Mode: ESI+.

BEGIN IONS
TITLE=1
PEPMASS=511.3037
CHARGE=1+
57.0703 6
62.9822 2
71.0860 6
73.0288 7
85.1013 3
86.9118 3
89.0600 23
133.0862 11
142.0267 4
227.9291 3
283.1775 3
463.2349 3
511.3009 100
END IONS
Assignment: By mass alone: 133.0862 C6H13O3+, 89.0600 C4H9O2+, 85.1013 C6H13+, 73.0288 C3H5O2+, 71.0860 C5H11+, 57.0703 C4H9+. Possible markers: 133.0862 (polyethylene glycol unit), 89.0600 (polyethylene glycol unit). Eluted at 470 s.

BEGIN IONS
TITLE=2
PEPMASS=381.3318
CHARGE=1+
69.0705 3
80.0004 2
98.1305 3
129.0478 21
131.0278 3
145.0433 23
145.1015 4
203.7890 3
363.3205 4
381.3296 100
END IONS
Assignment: By mass alone: 145.1015 C11H13+, 69.0705 C5H9+. Eluted at 473 s.

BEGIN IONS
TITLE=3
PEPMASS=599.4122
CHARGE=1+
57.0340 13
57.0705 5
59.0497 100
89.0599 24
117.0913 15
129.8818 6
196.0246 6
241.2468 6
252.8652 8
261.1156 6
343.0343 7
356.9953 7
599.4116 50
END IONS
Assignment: By mass alone: 117.0913 C6H13O2+, 89.0599 C4H9O2+, 59.0497 C3H7O+, 57.0705 C4H9+, 57.0340 C3H5O+. Possible markers: 89.0599 (polyethylene glycol unit). Eluted at 477 s.

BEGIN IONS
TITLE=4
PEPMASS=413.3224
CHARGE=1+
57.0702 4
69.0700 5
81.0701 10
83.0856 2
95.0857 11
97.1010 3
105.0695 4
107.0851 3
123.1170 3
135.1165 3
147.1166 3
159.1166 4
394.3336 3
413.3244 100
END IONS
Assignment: By mass alone: 159.1166 C12H15+, 147.1166 C11H15+, 135.1165 C10H15+, 123.1170 C9H15+, 107.0851 C8H11+, 105.0695 C8H9+, 97.1010 C7H13+, 95.0857 C7H11+, 83.0856 C6H11+, 81.0701 C6H9+, 69.0700 C5H9+, 57.0702 C4H9+. Eluted at 478 s.

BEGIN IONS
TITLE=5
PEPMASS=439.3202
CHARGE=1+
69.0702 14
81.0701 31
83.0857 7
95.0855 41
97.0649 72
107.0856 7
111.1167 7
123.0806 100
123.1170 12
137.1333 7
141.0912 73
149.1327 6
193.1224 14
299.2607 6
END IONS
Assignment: Best ion formula, uncertain: C29H43O3+. A better scan would help confirm this. Eluted at 481 s.
Peak assignments: 193.1224 = C12H17O2+; 149.1327 = C11H17+; 141.0912 = C8H13O2+; 137.1333 = C10H17+; 123.1170 = C9H15+; 123.0806 = C8H11O+; 111.1167 = C8H15+; 107.0856 = C8H11+; 97.0649 = C6H9O+; 95.0855 = C7H11+; 83.0857 = C6H11+; 81.0701 = C6H9+; 69.0702 = C5H9+

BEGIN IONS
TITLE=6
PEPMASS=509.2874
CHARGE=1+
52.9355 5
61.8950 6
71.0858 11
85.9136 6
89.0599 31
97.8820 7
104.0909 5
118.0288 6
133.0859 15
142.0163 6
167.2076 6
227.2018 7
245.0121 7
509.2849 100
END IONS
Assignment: By mass alone: 133.0859 C6H13O3+, 89.0599 C4H9O2+, 71.0858 C5H11+. Possible markers: 133.0859 (polyethylene glycol unit), 89.0599 (polyethylene glycol unit). Eluted at 482 s.

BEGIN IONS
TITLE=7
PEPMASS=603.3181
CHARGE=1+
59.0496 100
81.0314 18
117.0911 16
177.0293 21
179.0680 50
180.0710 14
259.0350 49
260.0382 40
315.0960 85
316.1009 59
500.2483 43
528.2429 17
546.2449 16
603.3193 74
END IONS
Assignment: Ion C28H51NaO10P+, likely [M+Na]+ of C28H51O10P; structure open. The selected precursor is its M+2 isotope peak. Eluted at 483 s.

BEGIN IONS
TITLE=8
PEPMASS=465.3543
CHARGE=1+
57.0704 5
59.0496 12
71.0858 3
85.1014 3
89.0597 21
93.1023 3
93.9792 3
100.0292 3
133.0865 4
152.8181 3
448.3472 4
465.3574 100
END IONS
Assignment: By mass alone: 133.0865 C6H13O3+, 89.0597 C4H9O2+, 85.1014 C6H13+, 71.0858 C5H11+, 59.0496 C3H7O+, 57.0704 C4H9+. Possible markers: 133.0865 (polyethylene glycol unit), 89.0597 (polyethylene glycol unit). Ranked ion formulas (unconfirmed): C23H49N2O7+, score 0.15. Eluted at 485 s.

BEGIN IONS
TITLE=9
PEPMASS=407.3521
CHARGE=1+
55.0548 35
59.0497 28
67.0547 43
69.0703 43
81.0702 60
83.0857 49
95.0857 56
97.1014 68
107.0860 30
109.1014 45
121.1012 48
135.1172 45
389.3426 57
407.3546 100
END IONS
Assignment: Composition C26H47O3+; not identified further. Eluted at 486 s.
Peak assignments: 407.3546 = C26H47O3+ (precursor); 389.3426 = C26H45O2+ (loss of H2O); 135.1172 = C10H15+; 121.1012 = C9H13+; 109.1014 = C8H13+; 107.0860 = C8H11+; 97.1014 = C7H13+; 95.0857 = C7H11+; 83.0857 = C6H11+; 81.0702 = C6H9+; 69.0703 = C5H9+; 67.0547 = C5H7+; 59.0497 = C3H7O+; 55.0548 = C4H7+

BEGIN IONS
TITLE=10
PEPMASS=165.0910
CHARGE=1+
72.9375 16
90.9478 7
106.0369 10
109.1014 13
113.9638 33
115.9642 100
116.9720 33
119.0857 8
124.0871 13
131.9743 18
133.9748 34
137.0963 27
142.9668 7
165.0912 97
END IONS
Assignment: Best ion formula, uncertain: C10H13O2+. Much of the strong signal is not assigned to this ion. Eluted at 486 s.

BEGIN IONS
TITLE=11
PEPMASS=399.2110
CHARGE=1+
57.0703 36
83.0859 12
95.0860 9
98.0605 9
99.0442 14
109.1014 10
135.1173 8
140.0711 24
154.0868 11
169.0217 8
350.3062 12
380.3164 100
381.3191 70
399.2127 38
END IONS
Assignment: By mass alone: 154.0868 C8H12NO2+, 140.0711 C7H10NO2+, 135.1173 C10H15+, 109.1014 C8H13+, 99.0442 C5H7O2+, 98.0605 C5H8NO+, 95.0860 C7H11+, 83.0859 C6H11+, 57.0703 C4H9+. Eluted at 491 s.

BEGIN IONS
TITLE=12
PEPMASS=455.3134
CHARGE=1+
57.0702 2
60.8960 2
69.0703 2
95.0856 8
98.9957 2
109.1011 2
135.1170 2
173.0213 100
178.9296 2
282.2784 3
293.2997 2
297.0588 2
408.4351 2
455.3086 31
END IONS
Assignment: By mass alone: 95.0856 C7H11+. Ranked ion formulas (unconfirmed): C27H44NaO4+, score 0.14. Eluted at 493 s.

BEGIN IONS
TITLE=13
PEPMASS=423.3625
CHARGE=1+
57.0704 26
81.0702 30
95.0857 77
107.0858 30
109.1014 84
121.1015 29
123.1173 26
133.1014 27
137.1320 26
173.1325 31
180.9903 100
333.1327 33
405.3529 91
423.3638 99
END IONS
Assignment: Best ion formula, uncertain: C30H47O+. Eluted at 495 s.
Peak assignments: 423.3638 = C30H47O+ (precursor); 405.3529 = C30H45+ (loss of H2O); 173.1325 = C13H17+; 137.1320 = C10H17+; 133.1014 = C10H13+; 123.1173 = C9H15+; 121.1015 = C9H13+; 109.1014 = C8H13+; 107.0858 = C8H11+; 95.0857 = C7H11+; 81.0702 = C6H9+; 57.0704 = C4H9+

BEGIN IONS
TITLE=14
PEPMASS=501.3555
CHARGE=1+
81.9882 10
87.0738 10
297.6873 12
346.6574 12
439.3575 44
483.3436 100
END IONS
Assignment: Best ion formula, uncertain: C29H50NaO5+. This ion alone may not settle the call. Eluted at 495 s.
Peak assignments: 483.3436 = C29H48NaO4+ (loss of H2O)

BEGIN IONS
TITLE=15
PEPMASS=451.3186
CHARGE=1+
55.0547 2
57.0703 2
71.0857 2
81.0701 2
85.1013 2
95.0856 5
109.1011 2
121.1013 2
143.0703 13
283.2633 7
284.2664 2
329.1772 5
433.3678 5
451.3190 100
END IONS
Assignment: Ranked ion formulas (unconfirmed): C23H48O6P+, score 0.81. Top candidate: [M+H]+ of C23H47O6P. If C23H48O6P+: assigned ions: 283.2633 C18H35O2+, 143.0703 C7H11O3+, 121.1013 C9H13+, 109.1011 C8H13+, 95.0856 C7H11+, 85.1013 C6H13+, 81.0701 C6H9+, 71.0857 C5H11+, 57.0703 C4H9+, 55.0547 C4H7+. Eluted at 496 s.

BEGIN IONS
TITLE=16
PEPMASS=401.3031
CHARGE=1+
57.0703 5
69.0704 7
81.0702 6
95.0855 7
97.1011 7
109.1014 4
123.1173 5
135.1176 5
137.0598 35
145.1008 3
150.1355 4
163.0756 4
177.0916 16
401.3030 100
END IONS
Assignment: By mass alone: 145.1008 C11H13+, 135.1176 C10H15+, 123.1173 C9H15+, 109.1014 C8H13+, 97.1011 C7H13+, 95.0855 C7H11+, 81.0702 C6H9+, 69.0704 C5H9+, 57.0703 C4H9+. Ranked ion formulas (unconfirmed): C24H42NaO3+, score 0.13. Eluted at 497 s.

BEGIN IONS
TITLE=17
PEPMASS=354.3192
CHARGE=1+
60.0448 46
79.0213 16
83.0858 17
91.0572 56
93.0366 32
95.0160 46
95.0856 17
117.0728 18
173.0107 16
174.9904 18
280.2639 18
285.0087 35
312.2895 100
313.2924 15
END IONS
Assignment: By mass alone: 95.0856 C7H11+, 83.0858 C6H11+, 60.0448 C2H6NO+. Eluted at 498 s.

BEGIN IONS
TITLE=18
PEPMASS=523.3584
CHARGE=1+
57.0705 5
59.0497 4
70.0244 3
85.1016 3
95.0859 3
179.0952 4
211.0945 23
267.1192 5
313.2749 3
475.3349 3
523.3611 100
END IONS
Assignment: Best ion formula, uncertain: C28H52NaO7+. Eluted at 506 s.
Peak assignments: 523.3611 = C28H52NaO7+ (precursor); 313.2749 = C19H37O3+; 211.0945 = C9H16NaO4+; 95.0859 = C7H11+; 85.1016 = C6H13+; 59.0497 = C3H7O+; 57.0705 = C4H9+

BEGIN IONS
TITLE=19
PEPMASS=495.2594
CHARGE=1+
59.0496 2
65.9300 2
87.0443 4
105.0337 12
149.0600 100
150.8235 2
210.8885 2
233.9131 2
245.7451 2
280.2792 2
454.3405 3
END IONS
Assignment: Ranked ion formulas (unconfirmed): C26H39O9+, score 0.61. If C26H39O9+: fragments: 149.0600 C9H9O2+, 105.0337 C7H5O+, 87.0443 C4H7O2+. Eluted at 511 s.

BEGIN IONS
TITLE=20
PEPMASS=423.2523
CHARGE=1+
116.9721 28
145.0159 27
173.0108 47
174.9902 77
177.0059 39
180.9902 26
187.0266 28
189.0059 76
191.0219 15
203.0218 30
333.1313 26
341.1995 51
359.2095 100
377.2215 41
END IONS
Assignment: No annotation. Eluted at 533 s.

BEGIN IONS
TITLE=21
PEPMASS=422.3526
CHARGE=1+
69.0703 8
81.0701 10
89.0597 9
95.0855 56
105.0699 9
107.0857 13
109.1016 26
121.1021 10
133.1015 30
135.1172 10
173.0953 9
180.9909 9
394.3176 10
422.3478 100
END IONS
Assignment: Ranked ion formulas (unconfirmed): C28H44N3+, score 0.63. Top candidate: [M+H]+ of C28H43N3. If C28H44N3+: peaks explained: 135.1172 C10H15+, 133.1015 C10H13+, 121.1021 C9H13+, 109.1016 C8H13+, 107.0857 C8H11+, 105.0699 C8H9+, 95.0855 C7H11+, 81.0701 C6H9+, 69.0703 C5H9+. Eluted at 538 s.

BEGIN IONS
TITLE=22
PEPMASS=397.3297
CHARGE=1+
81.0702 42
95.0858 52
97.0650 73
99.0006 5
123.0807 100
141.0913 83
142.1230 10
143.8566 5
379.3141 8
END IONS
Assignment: By mass alone: 142.1230 C8H16NO+, 141.0913 C8H13O2+, 123.0807 C8H11O+, 97.0650 C6H9O+, 95.0858 C7H11+, 81.0702 C6H9+. Ranked ion formulas (unconfirmed): C24H45O4+, score 0.35. Eluted at 539 s.

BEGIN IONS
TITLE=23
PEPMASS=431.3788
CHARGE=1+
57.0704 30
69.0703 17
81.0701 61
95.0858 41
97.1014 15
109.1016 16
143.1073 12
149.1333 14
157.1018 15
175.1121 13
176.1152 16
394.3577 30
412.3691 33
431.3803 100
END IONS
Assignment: By mass alone: 157.1018 C12H13+, 149.1333 C11H17+, 143.1073 C8H15O2+, 109.1016 C8H13+, 97.1014 C7H13+, 95.0858 C7H11+, 81.0701 C6H9+, 69.0703 C5H9+, 57.0704 C4H9+. Eluted at 556 s.

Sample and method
Sample origin: Homo sapiens
Mass spectrometer: Q Exactive
Sample: extract: 100% water; method: C18 RP-UHPLC Q Exactive positive; material: feces; swab type: S3
Title: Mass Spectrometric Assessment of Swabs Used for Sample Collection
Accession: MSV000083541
